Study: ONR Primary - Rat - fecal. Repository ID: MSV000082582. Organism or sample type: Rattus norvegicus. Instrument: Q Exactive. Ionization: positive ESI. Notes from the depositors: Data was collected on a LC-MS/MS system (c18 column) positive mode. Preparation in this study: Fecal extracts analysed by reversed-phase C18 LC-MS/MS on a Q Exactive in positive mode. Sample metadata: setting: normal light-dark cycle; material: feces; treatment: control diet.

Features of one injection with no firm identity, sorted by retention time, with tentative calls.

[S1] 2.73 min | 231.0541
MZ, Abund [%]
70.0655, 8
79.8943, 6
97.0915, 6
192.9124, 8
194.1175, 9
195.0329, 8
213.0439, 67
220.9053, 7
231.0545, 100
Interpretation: Reads as metal adduct ion. A better scan would help confirm this.

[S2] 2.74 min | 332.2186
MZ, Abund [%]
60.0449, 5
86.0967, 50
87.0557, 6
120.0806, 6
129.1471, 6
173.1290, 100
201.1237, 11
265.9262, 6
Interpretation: Fragment formulas: 201.1237 C9H17N2O3+, 173.1290 C8H17N2O2+, 86.0967 C5H12N+. Tentatively Ser-Ile-Leu, CCC(C)C(NC(=O)C(N)CO)C(=O)NC(CC(C)C)C(=O)O or a related isomer (C15H29N3O5, [M+H]+). Class: Carboxylic acids and derivatives.
Structure candidates for C15H29N3O5 [M+H]+, most likely first: Ser-Ile-Ile, CCC(C)C(NC(=O)C(NC(=O)C(N)CO)C(C)CC)C(=O)O (0.16) | Ser-Ile-Leu, CCC(C)C(NC(=O)C(N)CO)C(=O)NC(CC(C)C)C(=O)O (0.10) | Ser-Leu-Leu, CC(C)CC(NC(=O)C(CC(C)C)NC(=O)C(N)CO)C(=O)O (0.04) | Ser-Leu-Ile, CCC(C)C(NC(=O)C(CC(C)C)NC(=O)C(N)CO)C(=O)O (0.04) | something else (0.66)

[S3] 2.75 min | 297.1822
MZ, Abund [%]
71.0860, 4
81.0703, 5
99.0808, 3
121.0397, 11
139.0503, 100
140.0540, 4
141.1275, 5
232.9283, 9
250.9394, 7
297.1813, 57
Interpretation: Small ions: 141.1275 C9H17O+, 139.0503 C6H7N2O2+.

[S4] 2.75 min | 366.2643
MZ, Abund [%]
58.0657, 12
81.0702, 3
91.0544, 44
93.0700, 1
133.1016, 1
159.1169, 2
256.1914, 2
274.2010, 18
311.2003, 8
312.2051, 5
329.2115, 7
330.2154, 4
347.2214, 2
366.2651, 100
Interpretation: Fragment formulas: 274.2010 C14H28NO4+, 256.1914 C14H26NO3+, 159.1169 C12H15+, 91.0544 C7H7+, 81.0702 C6H9+, 58.0657 C3H8N+. Best ion formula, uncertain: C21H36NO4+.

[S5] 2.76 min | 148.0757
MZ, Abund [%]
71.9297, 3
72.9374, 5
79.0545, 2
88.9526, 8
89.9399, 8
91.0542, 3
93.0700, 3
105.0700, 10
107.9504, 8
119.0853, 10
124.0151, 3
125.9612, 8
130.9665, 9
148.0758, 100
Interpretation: Neutral losses: HNCO to 105.0700. Main product ions: 105.0700 C8H9+, 93.0700 C7H9+, 91.0542 C7H7+. Best ion formula, uncertain: C9H10NO+.

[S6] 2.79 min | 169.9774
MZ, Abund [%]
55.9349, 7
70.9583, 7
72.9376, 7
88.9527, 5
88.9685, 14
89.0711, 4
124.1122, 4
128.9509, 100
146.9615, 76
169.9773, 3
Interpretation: Reads as inorganic or metal-containing ion.

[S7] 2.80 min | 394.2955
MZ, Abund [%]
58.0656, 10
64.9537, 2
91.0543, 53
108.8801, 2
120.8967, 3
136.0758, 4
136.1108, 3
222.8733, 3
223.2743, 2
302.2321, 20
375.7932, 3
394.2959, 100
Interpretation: Assigned ions: 302.2321 C16H32NO4+, 136.0758 C8H10NO+, 91.0543 C7H7+, 58.0656 C3H8N+. Best ion formula, uncertain: C23H40NO4+.

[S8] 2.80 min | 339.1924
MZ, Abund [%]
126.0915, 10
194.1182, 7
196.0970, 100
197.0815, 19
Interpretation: Small ions: 126.0915 C7H12NO+. Ranked ion formulas (unconfirmed): C17H27N2O5+, score 0.17.

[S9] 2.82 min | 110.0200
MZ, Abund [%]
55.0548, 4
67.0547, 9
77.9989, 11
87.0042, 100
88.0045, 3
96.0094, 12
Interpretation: Likely magnesium adduct ion: MgC2H4N3O+. A better scan would help confirm this.

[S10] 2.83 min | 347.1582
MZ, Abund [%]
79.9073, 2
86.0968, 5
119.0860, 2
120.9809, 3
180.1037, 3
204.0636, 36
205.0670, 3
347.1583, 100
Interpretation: Small ions: 119.0860 C9H11+, 86.0968 C5H12N+.

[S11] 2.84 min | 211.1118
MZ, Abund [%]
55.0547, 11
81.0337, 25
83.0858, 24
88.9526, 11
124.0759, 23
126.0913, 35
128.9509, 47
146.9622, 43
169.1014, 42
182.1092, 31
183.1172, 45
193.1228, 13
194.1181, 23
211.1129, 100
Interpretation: Neutral losses: CO to 183.1172, C2H2O to 169.1014. Peaks explained: 183.1172 C14H15+, 169.1014 C13H13+, 81.0337 C5H5O+, 55.0547 C4H7+. The ion is C15H15O+.

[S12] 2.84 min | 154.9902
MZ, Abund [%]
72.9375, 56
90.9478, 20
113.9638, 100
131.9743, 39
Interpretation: Reads as inorganic or metal-containing ion.

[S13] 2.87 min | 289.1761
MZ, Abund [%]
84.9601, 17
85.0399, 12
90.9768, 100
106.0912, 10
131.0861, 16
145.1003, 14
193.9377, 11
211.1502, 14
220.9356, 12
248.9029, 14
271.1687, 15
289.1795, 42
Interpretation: Small ions: 85.0399 C3H5N2O+.

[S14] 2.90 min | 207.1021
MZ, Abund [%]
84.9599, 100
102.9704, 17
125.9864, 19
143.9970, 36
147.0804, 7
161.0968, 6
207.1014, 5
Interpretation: Likely calcium adduct ion: CaC6H19N2O3+.

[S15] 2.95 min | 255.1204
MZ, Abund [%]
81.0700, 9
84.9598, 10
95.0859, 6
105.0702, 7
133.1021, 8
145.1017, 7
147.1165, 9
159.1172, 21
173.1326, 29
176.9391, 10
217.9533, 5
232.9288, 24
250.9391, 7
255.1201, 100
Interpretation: Reads as inorganic or metal-containing ion. A better scan would help confirm this.

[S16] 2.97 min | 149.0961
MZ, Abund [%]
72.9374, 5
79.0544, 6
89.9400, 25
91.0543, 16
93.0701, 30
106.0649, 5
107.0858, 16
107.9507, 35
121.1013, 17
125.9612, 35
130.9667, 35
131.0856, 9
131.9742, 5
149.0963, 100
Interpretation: Neutral losses: H2O to 131.0856, CO to 121.1013, C2H2O to 107.0858. Peaks explained: 121.1013 C9H13+, 107.0858 C8H11+, 93.0701 C7H9+. The ion is C10H13O+.

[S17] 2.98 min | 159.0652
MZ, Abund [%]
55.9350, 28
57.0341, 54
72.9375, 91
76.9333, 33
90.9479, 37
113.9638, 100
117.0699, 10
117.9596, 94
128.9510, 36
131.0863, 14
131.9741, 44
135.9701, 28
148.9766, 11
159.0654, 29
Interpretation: Best ion formula, uncertain: C7H11O4+. A better scan would help confirm this. Much of the strong signal is not assigned to this ion.

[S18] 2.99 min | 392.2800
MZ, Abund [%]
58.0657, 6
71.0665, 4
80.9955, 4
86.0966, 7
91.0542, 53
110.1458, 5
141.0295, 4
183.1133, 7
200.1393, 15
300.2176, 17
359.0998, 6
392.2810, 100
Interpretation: Best ion formula, uncertain: C23H38NO4+. A better scan would help confirm this.

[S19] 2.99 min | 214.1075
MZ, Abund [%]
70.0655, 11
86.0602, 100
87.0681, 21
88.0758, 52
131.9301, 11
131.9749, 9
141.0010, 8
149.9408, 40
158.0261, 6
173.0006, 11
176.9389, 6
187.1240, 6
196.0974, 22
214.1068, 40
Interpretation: Neutral losses: H2O to 196.0974. Ion C10H16NO4+, likely [M+H]+ of C10H15NO4; structure open. A better scan would help confirm this.

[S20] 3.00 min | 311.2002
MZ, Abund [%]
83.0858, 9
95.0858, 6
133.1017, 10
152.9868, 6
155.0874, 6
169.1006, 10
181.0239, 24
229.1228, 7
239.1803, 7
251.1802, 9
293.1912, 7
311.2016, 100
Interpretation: Neutral losses: H2O to 293.1912, C2H4O2 to 251.1802. Fragments: 169.1006 C13H13+, 133.1017 C10H13+, 83.0858 C6H11+. The ion is C21H27O2+.
Structure candidates, most likely first: Nomegestrol, CC(=O)C1(O)CCC2C3C=C(C)C4=CC(=O)CCC4C3CCC21C as [M+H-H2O]+ (0.30) | CC12CCC3C(=C1CCC2CC(=O)O)C=CC1=CC=CCC13C as [M+H]+ (0.04) | something else (0.66)

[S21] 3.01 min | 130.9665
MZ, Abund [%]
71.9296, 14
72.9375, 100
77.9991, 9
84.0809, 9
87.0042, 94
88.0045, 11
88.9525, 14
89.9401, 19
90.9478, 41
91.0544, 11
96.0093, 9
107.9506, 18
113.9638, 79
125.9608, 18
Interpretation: Reads as inorganic or metal-containing ion.

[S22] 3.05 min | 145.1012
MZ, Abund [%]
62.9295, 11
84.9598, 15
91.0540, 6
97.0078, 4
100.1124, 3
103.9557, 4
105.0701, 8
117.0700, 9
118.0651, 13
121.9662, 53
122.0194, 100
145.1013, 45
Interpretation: Best ion formula, uncertain: C11H13+. May be an in-source fragment. Much of the strong signal is not assigned to this ion.

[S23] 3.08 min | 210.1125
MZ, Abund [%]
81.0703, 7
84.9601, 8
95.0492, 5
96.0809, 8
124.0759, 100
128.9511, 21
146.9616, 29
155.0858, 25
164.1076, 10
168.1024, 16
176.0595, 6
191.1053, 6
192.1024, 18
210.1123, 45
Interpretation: Neutral losses: H2O to 192.1024, C2H2O to 168.1024, CH2O2 to 164.1076. Ion C11H16NO3+, likely [M+H]+ of C11H15NO3; structure open.

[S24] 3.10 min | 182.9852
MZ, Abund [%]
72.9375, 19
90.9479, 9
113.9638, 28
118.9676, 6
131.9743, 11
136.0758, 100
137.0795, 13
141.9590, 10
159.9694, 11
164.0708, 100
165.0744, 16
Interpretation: Likely iron adduct ion: FeC5H7N2O2+. A better scan would help confirm this.

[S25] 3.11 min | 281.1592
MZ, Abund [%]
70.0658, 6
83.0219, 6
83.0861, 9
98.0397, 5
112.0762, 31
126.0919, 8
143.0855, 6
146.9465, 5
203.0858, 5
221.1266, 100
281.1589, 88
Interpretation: Small ions: 126.0919 C7H12NO+, 112.0762 C6H10NO+, 83.0861 C6H11+, 70.0658 C4H8N+.

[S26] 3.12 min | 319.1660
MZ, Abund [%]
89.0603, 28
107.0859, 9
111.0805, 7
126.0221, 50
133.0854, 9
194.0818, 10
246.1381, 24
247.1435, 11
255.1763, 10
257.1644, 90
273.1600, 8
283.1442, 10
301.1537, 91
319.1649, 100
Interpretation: Neutral losses: 2 H2O to 283.1442. Fragments: 283.1442 C17H19N2O2+, 257.1644 C16H21N2O+, 194.0818 C10H12NO3+. Best ion formula, uncertain: C17H23N2O4+.

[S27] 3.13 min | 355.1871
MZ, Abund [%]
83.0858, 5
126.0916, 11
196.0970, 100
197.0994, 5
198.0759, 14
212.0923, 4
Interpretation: Small ions: 126.0916 C7H12NO+, 83.0858 C6H11+. Ranked ion formulas (unconfirmed): C17H27N2O6+, score 0.20.

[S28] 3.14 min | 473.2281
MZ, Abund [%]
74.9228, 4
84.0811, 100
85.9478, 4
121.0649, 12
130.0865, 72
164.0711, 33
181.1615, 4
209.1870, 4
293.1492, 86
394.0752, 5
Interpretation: Ranked ion formulas (unconfirmed): C25H33N2O7+, score 0.60. If C25H33N2O7+: main product ions: 293.1492 C15H21N2O4+, 84.0811 C5H10N+.

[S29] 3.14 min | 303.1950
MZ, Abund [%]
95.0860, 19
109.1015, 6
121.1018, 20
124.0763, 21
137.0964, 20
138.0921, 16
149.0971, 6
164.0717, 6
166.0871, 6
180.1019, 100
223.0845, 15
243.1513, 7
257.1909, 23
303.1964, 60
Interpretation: Neutral losses: CH2O2 to 257.1909. The ion is C19H27O3+. A better scan would help confirm this.
